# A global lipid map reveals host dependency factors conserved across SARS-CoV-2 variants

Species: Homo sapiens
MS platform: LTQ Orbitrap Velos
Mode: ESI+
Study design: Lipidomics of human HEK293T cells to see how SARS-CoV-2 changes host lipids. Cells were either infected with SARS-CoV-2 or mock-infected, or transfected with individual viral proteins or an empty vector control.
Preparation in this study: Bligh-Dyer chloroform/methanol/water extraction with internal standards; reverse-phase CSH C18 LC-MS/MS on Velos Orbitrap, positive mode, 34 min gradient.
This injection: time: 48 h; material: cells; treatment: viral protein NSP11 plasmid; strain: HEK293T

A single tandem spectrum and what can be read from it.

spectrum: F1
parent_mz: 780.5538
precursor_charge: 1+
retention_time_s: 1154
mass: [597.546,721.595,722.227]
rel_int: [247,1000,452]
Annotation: Ion formula probably C42H80NNaO8P+. This scan alone may not settle the call. Some main peaks are unassigned, so the spectrum may be mixed.
